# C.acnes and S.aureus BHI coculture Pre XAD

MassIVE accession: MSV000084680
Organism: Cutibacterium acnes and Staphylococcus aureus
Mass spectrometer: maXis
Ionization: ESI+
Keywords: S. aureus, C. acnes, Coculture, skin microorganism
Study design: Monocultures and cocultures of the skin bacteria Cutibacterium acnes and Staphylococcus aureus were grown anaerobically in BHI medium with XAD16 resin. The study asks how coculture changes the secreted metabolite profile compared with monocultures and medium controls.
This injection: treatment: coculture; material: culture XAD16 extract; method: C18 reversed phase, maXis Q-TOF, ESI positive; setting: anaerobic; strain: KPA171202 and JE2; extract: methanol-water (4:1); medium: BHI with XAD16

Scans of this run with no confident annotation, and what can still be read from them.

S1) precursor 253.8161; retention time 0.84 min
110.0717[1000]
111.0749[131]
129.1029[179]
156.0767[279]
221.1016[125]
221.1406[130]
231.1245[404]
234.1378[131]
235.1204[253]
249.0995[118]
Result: Not annotated.

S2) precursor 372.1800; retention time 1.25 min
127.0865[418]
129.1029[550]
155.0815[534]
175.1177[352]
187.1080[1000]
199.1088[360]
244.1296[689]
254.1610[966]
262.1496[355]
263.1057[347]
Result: Low-mass fragments fit 155.0815 C7H11N2O2+, 129.1029 C6H13N2O+.

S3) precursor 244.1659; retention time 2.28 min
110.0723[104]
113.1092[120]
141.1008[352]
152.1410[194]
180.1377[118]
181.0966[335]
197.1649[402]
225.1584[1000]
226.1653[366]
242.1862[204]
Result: Unassigned.
